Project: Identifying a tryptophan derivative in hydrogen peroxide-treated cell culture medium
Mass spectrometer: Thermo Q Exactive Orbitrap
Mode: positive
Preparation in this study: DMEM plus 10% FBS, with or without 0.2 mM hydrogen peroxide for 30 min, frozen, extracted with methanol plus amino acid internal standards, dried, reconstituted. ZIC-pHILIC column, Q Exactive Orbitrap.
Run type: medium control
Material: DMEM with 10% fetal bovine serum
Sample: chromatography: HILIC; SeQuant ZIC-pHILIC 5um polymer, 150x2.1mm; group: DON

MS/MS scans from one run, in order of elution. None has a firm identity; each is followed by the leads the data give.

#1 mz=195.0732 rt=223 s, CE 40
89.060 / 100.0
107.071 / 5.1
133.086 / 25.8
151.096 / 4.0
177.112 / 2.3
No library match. Formula: undetermined. The spectrum may be mixed.

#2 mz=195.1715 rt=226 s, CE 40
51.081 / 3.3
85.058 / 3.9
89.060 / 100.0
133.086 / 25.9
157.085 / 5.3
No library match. Formula: undetermined. The spectrum may be mixed.

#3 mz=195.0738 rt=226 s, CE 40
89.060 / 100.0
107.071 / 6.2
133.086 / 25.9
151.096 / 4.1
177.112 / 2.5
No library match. Formula: undetermined. The spectrum may be mixed.

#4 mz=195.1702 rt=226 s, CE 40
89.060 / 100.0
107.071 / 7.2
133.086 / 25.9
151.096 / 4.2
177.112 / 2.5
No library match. Formula: undetermined. The spectrum may be mixed.

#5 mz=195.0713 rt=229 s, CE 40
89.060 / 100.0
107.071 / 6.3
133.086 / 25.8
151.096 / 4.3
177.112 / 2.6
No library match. Formula: undetermined. The spectrum may be mixed.

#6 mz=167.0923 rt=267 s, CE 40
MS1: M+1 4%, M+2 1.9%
81.045 / 42.1 <C4H5N2+ (C3H6N2O lost)>
122.072 / 18.0 <C6H8N3+ (CH3NO lost)>
139.097 / 27.0 <C6H11N4+ (CO lost)>
167.092 / 100.0 <C7H11N4O+ precursor>
Tentatively 4-amino-5-formamidomethyl-2-methylpyrimidine, Cc1ncc(CNC=O)c(N)n1 (C7H10N4O, [M+H]+). Confidence 0.66.
Possible structures for C7H10N4O [M+H]+ (probability): 4-amino-5-formamidomethyl-2-methylpyrimidine, Cc1ncc(CNC=O)c(N)n1 (0.66); other (0.34)

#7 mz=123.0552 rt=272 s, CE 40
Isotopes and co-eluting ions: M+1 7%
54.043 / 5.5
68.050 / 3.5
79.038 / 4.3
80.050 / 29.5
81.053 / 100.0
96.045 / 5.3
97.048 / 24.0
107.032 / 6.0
Composition C6H7N2O+; not identified further. Some main peaks are unassigned, so the spectrum may be mixed.

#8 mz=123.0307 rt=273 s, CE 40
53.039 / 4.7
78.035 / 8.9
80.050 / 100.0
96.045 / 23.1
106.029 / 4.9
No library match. Formula: undetermined. The spectrum may be mixed.

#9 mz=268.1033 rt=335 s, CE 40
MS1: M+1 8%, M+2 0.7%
94.894 / 8.2
113.071 / 11.7 <C5H9N2O+>
130.875 / 8.2
136.062 / 100.0 <C5H6N5+>
157.077 / 12.5
221.903 / 23.0
226.194 / 9.3
268.103 / 25.5 <C10H14N5O4+ precursor>
Ion formula probably C10H14N5O4+. Confidence 0.62.
Possible structures for C10H13N5O4 [M+H]+ (probability): 2-(hydroxymethyl)-5-(2-imino-1H-purin-9-yl)oxolane-3,4-diol, N=c1nc2c(c[nH]1)ncn2C1OC(CO)C(O)C1O (0.11); Adenosine, Nc1ncnc2c1ncn2C1OC(CO)C(O)C1O (0.05); 2-(6-aminopurin-9-yl)-5-methoxyoxolane-3,4-diol, COC1OC(n2cnc3c(N)ncnc32)C(O)C1O (0.04); other (0.80)

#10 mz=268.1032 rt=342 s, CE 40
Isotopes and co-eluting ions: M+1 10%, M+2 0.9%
110.071 / 20.6 <C5H8N3+>
120.861 / 7.2
136.062 / 65.1 <C5H6N5+>
137.057 / 100.0
156.077 / 15.7 <C6H10N3O2+>
Ion formula probably C10H14N5O4+. Confidence 0.52.
Possible structures for C10H13N5O4 [M+H]+ (probability): 2-(hydroxymethyl)-5-(2-imino-1H-purin-9-yl)oxolane-3,4-diol, N=c1nc2c(c[nH]1)ncn2C1OC(CO)C(O)C1O (0.11); other (0.89)

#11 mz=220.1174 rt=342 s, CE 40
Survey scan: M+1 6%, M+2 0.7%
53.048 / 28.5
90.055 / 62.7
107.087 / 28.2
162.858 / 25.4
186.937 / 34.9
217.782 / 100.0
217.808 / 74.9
Ion formula probably C9H18NO5+. Some main peaks are unassigned, so the spectrum may be mixed.

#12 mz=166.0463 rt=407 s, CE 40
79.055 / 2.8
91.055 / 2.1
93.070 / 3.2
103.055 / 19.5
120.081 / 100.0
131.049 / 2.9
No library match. Formula: undetermined. The spectrum may be mixed.

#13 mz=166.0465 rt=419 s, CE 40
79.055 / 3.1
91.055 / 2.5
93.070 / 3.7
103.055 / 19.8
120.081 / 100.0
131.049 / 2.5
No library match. Formula: undetermined. The spectrum may be mixed.

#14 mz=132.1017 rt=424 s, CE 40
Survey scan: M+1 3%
68.905 / 6.5
86.097 / 100.0 <C5H12N+ (CH2O2 lost)>
102.072 / 17.7
Ion C6H14NO2+, likely [M+H]+ of C6H13NO2; structure open. Class: Carboxylic acids and derivatives. Confidence 0.80.
Possible structures for C6H13NO2 [M+H]+ (probability): Isoleucine, CCC(C)C(N)C(=O)O (0.27); Leucine, CC(C)CC(N)C(=O)O (0.05); other (0.68)

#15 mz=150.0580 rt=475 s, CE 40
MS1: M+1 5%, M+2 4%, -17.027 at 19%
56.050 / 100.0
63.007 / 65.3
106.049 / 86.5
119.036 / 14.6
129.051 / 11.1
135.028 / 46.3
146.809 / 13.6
Composition C5H12NO2S+; not identified further. A better scan would help confirm this. Some main peaks are unassigned, so the spectrum may be mixed.

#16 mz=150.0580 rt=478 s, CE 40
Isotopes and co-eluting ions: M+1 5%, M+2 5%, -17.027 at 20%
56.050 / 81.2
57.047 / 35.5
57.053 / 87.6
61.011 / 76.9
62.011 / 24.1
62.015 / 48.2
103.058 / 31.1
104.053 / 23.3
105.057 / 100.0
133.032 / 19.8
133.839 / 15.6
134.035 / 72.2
Composition C5H12NO2S+; not identified further. Some main peaks are unassigned, so the spectrum may be mixed.

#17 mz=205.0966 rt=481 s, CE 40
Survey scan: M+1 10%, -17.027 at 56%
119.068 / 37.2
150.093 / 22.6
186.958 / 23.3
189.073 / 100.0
Ion formula probably C11H13N2O2+. Some main peaks are unassigned, so the spectrum may be mixed.

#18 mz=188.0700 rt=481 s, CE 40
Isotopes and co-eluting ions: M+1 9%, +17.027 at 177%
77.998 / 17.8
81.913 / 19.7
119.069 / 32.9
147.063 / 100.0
Ion formula probably C11H10NO2+. Some main peaks are unassigned, so the spectrum may be mixed.

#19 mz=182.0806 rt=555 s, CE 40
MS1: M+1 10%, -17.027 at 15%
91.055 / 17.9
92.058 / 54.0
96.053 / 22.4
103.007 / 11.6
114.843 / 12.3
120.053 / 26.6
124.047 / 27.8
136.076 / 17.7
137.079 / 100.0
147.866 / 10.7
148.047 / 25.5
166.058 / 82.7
Composition C9H12NO3+; not identified further. Some main peaks are unassigned, so the spectrum may be mixed.

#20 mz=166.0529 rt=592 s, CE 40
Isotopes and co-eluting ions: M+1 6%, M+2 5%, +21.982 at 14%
52.938 / 15.0
56.050 / 34.2 <C3H6N+>
57.054 / 33.0
74.024 / 100.0 <C2H4NO2+ (C3H8OS lost)>
75.021 / 13.1
75.027 / 75.9 <C3H7S+ (C2H5NO3 lost)>
76.030 / 16.2
103.059 / 15.3
Likely Methionine sulfoxide, C[S+]([O-])CCC(N)C(=O)O (C5H11NO3S, [M+H]+). A better scan would help confirm this. Confidence 0.73.
Possible structures for C5H11NO3S [M+H]+ (probability): Methionine sulfoxide, C[S+]([O-])CCC(N)C(=O)O (0.73); other (0.27)

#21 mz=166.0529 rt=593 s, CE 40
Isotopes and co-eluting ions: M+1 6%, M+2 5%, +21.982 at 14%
56.050 / 44.4 <C3H6N+>
74.024 / 100.0 <C2H4NO2+ (C3H8OS lost)>
75.027 / 8.3
76.028 / 15.1
77.023 / 17.9 <C2H5O3+ (C3H7NS lost)>
93.924 / 7.2
102.055 / 8.2 <C4H8NO2+ (CH4OS lost)>
103.956 / 6.5
Likely Methionine sulfoxide, C[S+]([O-])CCC(N)C(=O)O (C5H11NO3S, [M+H]+). Class: Carboxylic acids and derivatives. Confidence 0.78.
Possible structures for C5H11NO3S [M+H]+ (probability): Methionine sulfoxide, C[S+]([O-])CCC(N)C(=O)O (0.78); other (0.22)

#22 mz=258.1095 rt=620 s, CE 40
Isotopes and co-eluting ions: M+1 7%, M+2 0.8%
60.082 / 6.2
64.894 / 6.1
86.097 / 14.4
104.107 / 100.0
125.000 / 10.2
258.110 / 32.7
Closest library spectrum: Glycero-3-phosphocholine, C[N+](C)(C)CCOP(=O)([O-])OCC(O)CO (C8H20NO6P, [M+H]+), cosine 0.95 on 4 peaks; too weak to name it. Ranked ion formulas (unconfirmed): C8H21NO6P+ 0.80; C10H21KNO4+ 0.16. If C8H21NO6P+: main product ions: 125.000 C2H6O4P+, 104.107 C5H14NO+, 86.097 C5H12N+, 60.082 C3H10N+.

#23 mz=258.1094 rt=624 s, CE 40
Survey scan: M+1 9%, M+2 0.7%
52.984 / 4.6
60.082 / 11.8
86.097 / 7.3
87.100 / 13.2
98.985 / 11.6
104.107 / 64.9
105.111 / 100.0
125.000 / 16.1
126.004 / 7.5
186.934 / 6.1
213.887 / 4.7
Composition C8H21NO6P+; not identified further. Some main peaks are unassigned, so the spectrum may be mixed.

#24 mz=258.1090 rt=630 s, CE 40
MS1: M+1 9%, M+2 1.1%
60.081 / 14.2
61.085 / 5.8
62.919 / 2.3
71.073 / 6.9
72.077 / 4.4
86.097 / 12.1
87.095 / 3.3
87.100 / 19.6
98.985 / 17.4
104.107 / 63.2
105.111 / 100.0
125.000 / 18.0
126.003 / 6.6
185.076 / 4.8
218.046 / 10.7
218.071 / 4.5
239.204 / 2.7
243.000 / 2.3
Composition C8H21NO6P+; not identified further. Some main peaks are unassigned, so the spectrum may be mixed.

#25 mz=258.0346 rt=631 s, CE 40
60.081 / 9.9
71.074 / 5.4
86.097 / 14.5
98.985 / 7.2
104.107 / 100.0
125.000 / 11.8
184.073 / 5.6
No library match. Formula: undetermined. The spectrum may be mixed.
